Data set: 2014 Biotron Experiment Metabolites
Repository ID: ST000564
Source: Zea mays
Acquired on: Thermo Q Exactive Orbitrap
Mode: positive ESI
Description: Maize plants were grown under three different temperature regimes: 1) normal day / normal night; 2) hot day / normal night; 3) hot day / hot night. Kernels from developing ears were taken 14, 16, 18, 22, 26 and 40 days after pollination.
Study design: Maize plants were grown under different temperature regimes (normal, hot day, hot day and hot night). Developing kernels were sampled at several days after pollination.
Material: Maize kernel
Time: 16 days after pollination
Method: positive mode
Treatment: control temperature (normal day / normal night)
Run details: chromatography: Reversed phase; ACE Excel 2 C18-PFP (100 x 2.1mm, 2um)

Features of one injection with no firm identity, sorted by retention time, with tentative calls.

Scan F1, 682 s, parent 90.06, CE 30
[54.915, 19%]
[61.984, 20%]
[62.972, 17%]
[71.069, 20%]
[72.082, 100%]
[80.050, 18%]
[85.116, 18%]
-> No confident formula. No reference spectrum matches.

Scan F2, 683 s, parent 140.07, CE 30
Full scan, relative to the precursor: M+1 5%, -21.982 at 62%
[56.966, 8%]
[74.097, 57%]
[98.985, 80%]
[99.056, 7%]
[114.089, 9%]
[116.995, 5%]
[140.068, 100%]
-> By mass alone: 99.056 C4H7N2O+, 74.097 C4H12N+. No confident formula. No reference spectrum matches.

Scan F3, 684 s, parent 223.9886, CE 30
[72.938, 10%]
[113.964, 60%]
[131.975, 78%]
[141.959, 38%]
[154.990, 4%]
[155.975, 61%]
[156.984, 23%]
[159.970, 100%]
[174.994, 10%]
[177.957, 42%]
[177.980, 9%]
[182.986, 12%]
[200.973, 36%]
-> Reads as inorganic or metal-containing ion. Estimated probability 0.80.

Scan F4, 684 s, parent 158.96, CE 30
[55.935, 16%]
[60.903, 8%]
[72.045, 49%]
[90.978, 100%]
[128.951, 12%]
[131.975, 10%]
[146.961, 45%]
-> Reads as inorganic or metal-containing ion. Estimated probability 0.80.

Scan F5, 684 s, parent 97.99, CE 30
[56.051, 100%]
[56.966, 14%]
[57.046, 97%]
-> No confident formula. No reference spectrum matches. The spectrum may be mixed.

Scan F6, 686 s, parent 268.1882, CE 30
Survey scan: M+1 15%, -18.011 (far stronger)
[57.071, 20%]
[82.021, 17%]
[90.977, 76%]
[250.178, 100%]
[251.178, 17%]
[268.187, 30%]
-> By mass alone: 57.071 C4H9+. No confident formula. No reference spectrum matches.

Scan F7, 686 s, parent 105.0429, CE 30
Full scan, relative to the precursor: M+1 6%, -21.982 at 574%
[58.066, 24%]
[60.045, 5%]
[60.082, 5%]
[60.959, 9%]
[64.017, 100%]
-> No confident formula. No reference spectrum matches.

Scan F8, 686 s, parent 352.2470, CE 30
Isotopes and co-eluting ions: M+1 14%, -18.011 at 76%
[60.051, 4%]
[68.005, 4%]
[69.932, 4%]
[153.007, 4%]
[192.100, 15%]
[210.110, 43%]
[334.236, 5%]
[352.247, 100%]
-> No confident formula. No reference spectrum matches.

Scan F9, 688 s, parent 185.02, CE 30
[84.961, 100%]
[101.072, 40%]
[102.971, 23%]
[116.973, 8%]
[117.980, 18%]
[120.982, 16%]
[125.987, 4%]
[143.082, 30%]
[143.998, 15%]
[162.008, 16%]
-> No confident formula. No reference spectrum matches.

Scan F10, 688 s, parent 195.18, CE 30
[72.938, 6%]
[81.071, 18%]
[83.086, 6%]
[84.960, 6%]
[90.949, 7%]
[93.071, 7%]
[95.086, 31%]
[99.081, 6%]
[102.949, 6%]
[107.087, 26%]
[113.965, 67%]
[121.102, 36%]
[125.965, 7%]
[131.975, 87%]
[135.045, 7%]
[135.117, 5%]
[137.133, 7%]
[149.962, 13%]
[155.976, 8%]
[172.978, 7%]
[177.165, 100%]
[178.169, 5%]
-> No confident formula. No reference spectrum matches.

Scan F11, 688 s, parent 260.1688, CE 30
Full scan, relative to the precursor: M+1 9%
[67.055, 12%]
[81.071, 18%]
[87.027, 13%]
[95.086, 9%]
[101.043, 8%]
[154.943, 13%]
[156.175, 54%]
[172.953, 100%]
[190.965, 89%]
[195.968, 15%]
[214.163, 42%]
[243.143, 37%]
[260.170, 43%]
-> By mass alone: 156.175 C10H22N+, 95.086 C7H11+, 81.071 C6H9+, 67.055 C5H7+. No confident formula. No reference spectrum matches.

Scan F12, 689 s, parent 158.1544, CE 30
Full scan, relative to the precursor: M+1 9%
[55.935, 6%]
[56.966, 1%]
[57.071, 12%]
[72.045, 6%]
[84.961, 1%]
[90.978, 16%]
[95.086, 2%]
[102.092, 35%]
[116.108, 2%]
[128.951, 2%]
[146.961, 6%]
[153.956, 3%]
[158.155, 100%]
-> By mass alone: 102.092 C5H12NO+, 72.045 C3H6NO+, 57.071 C4H9+. No confident formula. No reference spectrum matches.

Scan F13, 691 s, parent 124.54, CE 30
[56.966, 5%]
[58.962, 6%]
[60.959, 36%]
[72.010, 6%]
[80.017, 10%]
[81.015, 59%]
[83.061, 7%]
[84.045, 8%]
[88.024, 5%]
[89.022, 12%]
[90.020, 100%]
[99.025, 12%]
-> No confident formula. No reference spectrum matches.

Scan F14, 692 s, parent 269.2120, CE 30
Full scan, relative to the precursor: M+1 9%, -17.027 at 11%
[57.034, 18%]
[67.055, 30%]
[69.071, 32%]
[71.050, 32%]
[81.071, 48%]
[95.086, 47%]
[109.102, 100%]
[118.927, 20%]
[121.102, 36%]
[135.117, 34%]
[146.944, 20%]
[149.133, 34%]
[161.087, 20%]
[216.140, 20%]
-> By mass alone: 149.133 C11H17+, 135.117 C10H15+, 121.102 C9H13+, 109.102 C8H13+, 95.086 C7H11+, 81.071 C6H9+, 71.050 C4H7O+, 69.071 C5H9+, 67.055 C5H7+, 57.034 C3H5O+. No confident formula. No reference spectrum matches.

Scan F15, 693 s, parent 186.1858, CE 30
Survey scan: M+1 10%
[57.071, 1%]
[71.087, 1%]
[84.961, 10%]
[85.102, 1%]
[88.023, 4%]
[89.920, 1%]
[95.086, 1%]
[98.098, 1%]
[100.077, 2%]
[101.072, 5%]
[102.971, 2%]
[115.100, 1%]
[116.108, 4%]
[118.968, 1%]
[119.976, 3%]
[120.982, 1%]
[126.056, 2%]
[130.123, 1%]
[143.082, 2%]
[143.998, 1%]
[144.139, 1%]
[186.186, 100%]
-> By mass alone: 144.139 C8H18NO+, 100.077 C5H10NO+, 98.098 C6H12N+, 85.102 C6H13+, 71.087 C5H11+, 57.071 C4H9+. No confident formula. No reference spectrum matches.

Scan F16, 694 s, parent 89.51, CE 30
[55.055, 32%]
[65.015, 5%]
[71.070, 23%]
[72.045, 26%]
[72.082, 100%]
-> No confident formula. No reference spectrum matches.

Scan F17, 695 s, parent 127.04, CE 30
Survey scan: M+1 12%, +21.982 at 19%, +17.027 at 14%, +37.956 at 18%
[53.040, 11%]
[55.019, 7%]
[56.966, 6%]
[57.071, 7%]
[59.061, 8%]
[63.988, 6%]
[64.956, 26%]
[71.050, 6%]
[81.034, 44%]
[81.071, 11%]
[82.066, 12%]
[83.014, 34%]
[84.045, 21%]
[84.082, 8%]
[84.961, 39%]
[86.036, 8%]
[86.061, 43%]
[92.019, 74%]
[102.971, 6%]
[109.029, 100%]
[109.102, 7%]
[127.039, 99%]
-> By mass alone: 83.014 C4H3O2+, 81.034 C5H5O+, 71.050 C4H7O+, 55.019 C3H3O+, 53.040 C4H5+. No confident formula. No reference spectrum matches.

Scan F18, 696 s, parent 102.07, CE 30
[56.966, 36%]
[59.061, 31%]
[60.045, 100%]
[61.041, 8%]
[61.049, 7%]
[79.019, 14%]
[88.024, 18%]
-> No confident formula. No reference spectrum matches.

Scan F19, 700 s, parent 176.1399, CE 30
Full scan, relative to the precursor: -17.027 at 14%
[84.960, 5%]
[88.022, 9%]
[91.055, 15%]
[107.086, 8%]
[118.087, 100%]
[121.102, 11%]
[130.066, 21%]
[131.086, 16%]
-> By mass alone: 118.087 C5H12NO2+. No confident formula. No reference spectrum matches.

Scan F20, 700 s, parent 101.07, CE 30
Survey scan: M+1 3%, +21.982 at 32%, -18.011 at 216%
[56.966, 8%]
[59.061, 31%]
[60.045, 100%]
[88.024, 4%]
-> By mass alone: 60.045 C2H6NO+, 59.061 C2H7N2+. No confident formula. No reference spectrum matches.

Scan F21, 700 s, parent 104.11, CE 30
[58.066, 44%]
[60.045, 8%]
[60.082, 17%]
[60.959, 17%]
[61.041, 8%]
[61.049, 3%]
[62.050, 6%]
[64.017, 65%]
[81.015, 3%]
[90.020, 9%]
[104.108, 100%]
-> By mass alone: 60.082 C3H10N+. No confident formula. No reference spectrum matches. The spectrum may be mixed.

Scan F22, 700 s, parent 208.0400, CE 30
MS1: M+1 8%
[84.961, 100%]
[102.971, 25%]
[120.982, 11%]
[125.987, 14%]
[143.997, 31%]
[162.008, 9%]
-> Probably not a sample metabolite as such: calcium adduct ion, CaC7H10N3O2+. Estimated probability 0.80.
